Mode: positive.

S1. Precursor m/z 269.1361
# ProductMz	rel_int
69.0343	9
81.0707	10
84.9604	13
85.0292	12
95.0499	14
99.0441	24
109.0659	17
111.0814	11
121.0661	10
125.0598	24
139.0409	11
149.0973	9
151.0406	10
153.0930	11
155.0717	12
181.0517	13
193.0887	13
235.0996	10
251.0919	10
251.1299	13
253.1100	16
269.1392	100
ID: Ion formula probably C14H21O5+. This spectrum alone may not be enough to confirm it. RT = 1.4 min.
Assigned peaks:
- 269.1392 C14H21O5+ (precursor)
- 125.0598 C7H9O2+ loss of C7H12O3
- 121.0661 C8H9O+ loss of C6H12O4
- 111.0814 C7H11O+ loss of C7H10O4
- 109.0659 C7H9O+ loss of C7H12O4
- 99.0441 C5H7O2+ loss of C9H14O3
- 95.0499 C6H7O+ loss of C8H14O4
- 85.0292 C4H5O2+ loss of C10H16O3
- 81.0707 C6H9+ loss of C8H12O5
- 69.0343 C4H5O+

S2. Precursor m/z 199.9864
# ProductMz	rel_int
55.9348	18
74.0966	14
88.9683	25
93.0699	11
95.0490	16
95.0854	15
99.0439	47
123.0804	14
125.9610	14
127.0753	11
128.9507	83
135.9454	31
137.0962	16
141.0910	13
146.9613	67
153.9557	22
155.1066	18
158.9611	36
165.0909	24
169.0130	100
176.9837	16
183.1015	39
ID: Likely metal adduct ion. RT = 1.5 min

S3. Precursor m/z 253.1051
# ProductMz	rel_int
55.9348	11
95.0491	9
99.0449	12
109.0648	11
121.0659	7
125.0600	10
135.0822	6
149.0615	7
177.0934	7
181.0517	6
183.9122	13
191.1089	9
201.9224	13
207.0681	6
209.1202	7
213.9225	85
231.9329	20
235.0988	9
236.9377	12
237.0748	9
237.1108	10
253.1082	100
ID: Low-mass fragments fit 99.0449 C5H7O2+. RT = 1.5 min

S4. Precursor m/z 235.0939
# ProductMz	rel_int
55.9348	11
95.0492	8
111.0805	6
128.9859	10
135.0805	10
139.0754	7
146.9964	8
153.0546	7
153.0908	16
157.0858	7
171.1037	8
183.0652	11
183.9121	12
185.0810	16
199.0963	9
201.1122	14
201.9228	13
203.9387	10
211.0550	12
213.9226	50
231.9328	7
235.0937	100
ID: Ion C11H16NaO4+, likely [M+Na]+ of C11H16O4; structure open. RT = 1.5 min

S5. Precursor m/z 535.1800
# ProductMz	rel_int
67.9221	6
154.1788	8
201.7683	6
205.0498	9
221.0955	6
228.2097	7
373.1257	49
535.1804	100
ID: Ion C24H32NaO12+, likely [M+Na]+ of C24H32O12; structure open. This scan alone may not settle the call. RT = 1.4 min.
Assigned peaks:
- 535.1804 C24H32NaO12+ (precursor)
- 373.1257 C18H22NaO7+ loss of C6H10O5
- 205.0498 C11H9O4+

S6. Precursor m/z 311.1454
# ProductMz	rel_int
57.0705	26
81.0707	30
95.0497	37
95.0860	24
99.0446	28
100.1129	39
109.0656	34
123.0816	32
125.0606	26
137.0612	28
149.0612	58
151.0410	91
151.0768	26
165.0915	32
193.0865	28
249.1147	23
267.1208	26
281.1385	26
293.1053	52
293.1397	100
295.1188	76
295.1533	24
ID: Low-mass fragments fit 125.0606 C7H9O2+, 109.0656 C7H9O+, 100.1129 C6H14N+, 95.0860 C7H11+, 81.0707 C6H9+, 57.0705 C4H9+. RT = 1.5 min

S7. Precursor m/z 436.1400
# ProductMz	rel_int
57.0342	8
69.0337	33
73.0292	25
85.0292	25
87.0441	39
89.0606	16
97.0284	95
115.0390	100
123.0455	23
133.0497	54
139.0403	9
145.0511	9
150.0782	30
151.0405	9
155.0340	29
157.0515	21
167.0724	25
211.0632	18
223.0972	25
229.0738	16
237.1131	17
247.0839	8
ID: Low-mass fragments fit 115.0390 C5H7O3+, 89.0606 C4H9O2+, 87.0441 C4H7O2+, 85.0292 C4H5O2+, 73.0292 C3H5O2+, 57.0342 C3H5O+. RT = 1.4 min

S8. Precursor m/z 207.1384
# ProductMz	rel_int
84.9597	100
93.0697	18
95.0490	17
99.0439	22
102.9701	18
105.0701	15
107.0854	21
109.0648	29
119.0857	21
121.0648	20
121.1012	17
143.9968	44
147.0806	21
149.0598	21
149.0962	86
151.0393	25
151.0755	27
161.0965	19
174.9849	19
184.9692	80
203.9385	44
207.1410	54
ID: Losses from the precursor: C2H6O to 161.0965, C4H8 to 151.0755. Low-mass fragments fit 119.0857 C9H11+, 107.0854 C8H11+, 105.0701 C8H9+, 93.0697 C7H9+. RT = 1.4 min

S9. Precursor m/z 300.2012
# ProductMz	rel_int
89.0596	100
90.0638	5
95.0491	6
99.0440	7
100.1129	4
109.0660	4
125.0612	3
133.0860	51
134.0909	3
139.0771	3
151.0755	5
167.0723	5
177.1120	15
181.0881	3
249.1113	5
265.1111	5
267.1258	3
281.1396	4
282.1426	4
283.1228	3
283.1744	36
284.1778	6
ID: [M+NH4]+ of C12H26O7, probably Hexaethylene glycol, OCCOCCOCCOCCOCCOCCO. RT = 1.5 min.
Chance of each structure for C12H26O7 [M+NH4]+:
- 0.87 Hexaethylene glycol, OCCOCCOCCOCCOCCOCCO
- 0.13 something else
Assigned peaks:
- 283.1744 C12H27O7+ loss of NH3
- 151.0755 C9H11O2+ loss of C3H19NO5
- 99.0440 C5H7O2+
- 95.0491 C6H7O+
- 89.0596 C4H9O2+ (piece *CCOCCO)

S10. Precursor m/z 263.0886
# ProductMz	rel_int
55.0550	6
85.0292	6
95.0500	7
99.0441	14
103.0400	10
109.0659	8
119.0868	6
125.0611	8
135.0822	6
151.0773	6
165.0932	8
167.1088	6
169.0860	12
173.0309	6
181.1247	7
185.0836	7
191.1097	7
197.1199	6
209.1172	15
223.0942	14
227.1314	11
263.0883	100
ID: Ion formula probably C12H16NaO5+. RT = 1.5 min.
Assigned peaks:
- 263.0883 C12H16NaO5+ (precursor)
- 169.0860 C9H13O3+ loss of C3H3NaO2
- 119.0868 C9H11+ loss of C3H5NaO5
- 109.0659 C7H9O+ loss of C5H7NaO4
- 103.0400 C4H7O3+ loss of C8H9NaO2
- 99.0441 C5H7O2+ loss of C7H9NaO3
- 95.0500 C6H7O+ loss of C6H9NaO4
- 85.0292 C4H5O2+ loss of C8H11NaO3
- 55.0550 C4H7+

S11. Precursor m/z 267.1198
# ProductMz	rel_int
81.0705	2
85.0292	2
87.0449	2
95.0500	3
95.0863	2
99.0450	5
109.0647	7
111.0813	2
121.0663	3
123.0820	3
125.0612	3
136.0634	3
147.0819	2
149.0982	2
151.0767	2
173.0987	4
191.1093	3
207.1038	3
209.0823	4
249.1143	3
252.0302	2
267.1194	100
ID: Ion formula probably C12H20NaO5+. RT = 1.5 min

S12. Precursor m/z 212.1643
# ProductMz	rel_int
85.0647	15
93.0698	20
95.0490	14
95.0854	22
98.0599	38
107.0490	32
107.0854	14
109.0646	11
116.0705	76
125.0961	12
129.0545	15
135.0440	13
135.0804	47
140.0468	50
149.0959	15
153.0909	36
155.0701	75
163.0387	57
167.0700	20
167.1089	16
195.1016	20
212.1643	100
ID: Ion C12H22NO2+, likely [M+H]+ of C12H21NO2; structure open. This scan alone may not settle the call. RT = 1.5 min.
Assigned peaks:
- 212.1643 C12H22NO2+ (precursor)
- 116.0705 C5H10NO2+ loss of C7H12
- 109.0646 C7H9O+ loss of C5H13NO
- 107.0854 C8H11+ loss of C4H11NO2
- 107.0490 C7H7O+ loss of C5H15NO
- 98.0599 C5H8NO+ loss of C7H14O
- 95.0854 C7H11+ loss of C5H11NO2
- 95.0490 C6H7O+ loss of C6H15NO
- 93.0698 C7H9+ loss of C5H13NO2
- 85.0647 C5H9O+ loss of C7H13NO

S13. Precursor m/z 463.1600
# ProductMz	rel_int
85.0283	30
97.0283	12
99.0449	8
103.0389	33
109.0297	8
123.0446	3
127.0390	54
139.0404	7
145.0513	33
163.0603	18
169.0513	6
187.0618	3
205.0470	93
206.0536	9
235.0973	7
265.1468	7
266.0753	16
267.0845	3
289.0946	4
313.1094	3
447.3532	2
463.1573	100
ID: Ion C21H28NaO10+, likely [M+Na]+ of C21H28O10; structure open. This scan alone may not settle the call. RT = 1.5 min.
Chance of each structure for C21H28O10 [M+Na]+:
- 0.15 COc1cc(C(O)C(CO)Oc2c(OC)cc(C(O)C(O)CO)cc2OC)ccc1O
- 0.85 something else
Assigned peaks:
- 463.1573 C21H28NaO10+ (precursor)
- 235.0973 C13H15O4+
- 205.0470 C9H10NaO4+
- 163.0603 C6H11O5+
- 127.0390 C6H7O3+
- 109.0297 C6H5O2+
- 103.0389 C4H7O3+
- 99.0449 C5H7O2+
- 97.0283 C5H5O2+
- 85.0283 C4H5O2+

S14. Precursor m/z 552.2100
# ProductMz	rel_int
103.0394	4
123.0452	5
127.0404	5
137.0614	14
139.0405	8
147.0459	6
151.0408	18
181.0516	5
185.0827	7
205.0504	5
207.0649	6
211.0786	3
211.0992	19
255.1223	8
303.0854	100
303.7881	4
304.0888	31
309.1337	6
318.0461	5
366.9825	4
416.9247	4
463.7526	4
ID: Ion formula probably C26H34NO12+. RT = 1.5 min.
Assigned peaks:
- 318.0461 C11H12NO10+
- 309.1337 C16H21O6+
- 303.0854 C16H15O6+
- 255.1223 C13H19O5+
- 207.0649 C11H11O4+
- 205.0504 C11H9O4+
- 123.0452 C7H7O2+

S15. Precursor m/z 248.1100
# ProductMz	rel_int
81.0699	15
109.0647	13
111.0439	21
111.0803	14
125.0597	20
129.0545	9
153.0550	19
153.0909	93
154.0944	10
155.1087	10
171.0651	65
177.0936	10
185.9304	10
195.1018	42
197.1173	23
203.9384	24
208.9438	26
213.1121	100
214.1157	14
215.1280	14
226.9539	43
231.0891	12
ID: Ion formula probably C13H15N2O3+. What was isolated is the M+1 isotope of that ion. RT = 1.5 min

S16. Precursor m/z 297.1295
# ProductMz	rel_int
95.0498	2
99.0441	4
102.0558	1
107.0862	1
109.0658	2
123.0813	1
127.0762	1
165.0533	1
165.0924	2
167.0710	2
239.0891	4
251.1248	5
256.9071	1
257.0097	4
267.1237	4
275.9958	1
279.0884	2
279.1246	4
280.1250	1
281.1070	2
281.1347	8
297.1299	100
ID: Likely calcium adduct ion: CaC13H25N2OS+. RT = 1.5 min

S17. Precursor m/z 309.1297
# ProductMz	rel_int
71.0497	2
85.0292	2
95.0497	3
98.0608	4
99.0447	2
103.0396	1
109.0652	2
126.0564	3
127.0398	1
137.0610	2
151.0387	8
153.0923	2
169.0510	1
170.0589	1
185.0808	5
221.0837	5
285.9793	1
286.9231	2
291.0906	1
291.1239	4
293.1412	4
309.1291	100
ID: Low-mass fragments fit 98.0608 C5H8NO+, 85.0292 C4H5O2+. RT = 1.5 min

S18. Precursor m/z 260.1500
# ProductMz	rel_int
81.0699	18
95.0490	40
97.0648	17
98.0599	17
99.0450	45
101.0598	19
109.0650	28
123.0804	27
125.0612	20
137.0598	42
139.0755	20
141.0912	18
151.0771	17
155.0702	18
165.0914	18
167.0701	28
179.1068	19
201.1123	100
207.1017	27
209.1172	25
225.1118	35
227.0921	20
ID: Ion formula probably C12H22NO5+. RT = 1.5 min.
Assigned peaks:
- 225.1118 C12H17O4+ loss of H2O + NH3
- 207.1017 C12H15O3+ loss of 2 H2O + NH3
- 201.1123 C10H17O4+ loss of C2H5NO
- 179.1068 C11H15O2+ loss of CH7NO3
- 167.0701 C9H11O3+ loss of C3H11NO2
- 165.0914 C10H13O2+ loss of C2H9NO3
- 155.0702 C8H11O3+ loss of C4H11NO2
- 141.0912 C8H13O2+ loss of C4H9NO3
- 139.0755 C8H11O2+ loss of C4H11NO3
- 137.0598 C8H9O2+ loss of C4H13NO3
- 109.0650 C7H9O+ loss of C5H13NO4
- 101.0598 C5H9O2+ loss of C7H13NO3
- 99.0450 C5H7O2+ loss of C7H15NO3
- 98.0599 C5H8NO+ loss of C7H14O4
- 97.0648 C6H9O+ loss of C6H13NO4
- 95.0490 C6H7O+ loss of C6H15NO4
- 81.0699 C6H9+ loss of C6H13NO5

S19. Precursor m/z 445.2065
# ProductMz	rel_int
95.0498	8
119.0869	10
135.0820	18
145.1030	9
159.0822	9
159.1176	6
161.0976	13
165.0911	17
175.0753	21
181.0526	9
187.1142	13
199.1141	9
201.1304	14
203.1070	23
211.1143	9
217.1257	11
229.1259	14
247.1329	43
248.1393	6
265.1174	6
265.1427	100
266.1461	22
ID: Ion C21H33O10+, likely [M+H]+ of C21H32O10; structure open. Class: Prenol lipids. This scan alone may not settle the call. RT = 1.4 min.
Chance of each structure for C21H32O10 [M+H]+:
- 0.42 dihydrophaseic acid 4-O-glucoside, CC(C=CC1(O)C2(C)COC1(C)CC(OC1OC(CO)C(O)C(O)C1O)C2)=CC(=O)O
- 0.04 CC1C2(OC3OC(CO)C(O)C(O)C3O)CC34CC(=O)OC3(CC(O)C4C)C1(C)CO2
- 0.54 something else
Assigned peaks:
- 265.1427 C15H21O4+ loss of C6H12O6
- 247.1329 C15H19O3+ loss of C6H14O7
- 203.1070 C13H15O2+
- 175.0753 C11H11O2+
- 165.0911 C10H13O2+
- 159.1176 C12H15+
- 119.0869 C9H11+
- 95.0498 C6H7O+

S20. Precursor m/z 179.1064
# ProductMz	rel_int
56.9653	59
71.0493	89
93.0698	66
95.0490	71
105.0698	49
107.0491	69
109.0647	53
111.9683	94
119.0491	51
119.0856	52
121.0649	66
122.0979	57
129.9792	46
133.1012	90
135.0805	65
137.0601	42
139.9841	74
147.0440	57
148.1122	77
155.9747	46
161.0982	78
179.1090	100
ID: Losses from the precursor: C3H6 to 137.0601, C2H4O2 to 119.0856. Low-mass fragments fit 119.0856 C9H11+, 105.0698 C8H9+, 93.0698 C7H9+. RT = 1.4 min

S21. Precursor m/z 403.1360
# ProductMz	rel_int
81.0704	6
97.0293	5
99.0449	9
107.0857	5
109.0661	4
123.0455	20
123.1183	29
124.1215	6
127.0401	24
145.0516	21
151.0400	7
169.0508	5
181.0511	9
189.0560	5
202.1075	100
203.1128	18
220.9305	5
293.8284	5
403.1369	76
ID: Low-mass fragments fit 99.0449 C5H7O2+, 97.0293 C5H5O2+, 81.0704 C6H9+. RT = 1.5 min

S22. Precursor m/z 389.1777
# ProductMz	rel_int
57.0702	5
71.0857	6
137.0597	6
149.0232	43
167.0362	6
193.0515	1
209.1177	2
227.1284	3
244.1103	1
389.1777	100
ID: Low-mass fragments fit 71.0857 C5H11+, 57.0702 C4H9+. Formula candidates: C22H29O4S+ (score 0.42, explains 88%). RT = 1.5 min

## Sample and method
Source: Homo sapiens
Instrument: Q Exactive
Preparation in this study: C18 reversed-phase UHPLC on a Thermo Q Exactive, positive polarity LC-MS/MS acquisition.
Method: C18 RP-UHPLC, positive mode, Q Exactive
Material: feces
Project: ONR HumanStudy
Tags: Sleep
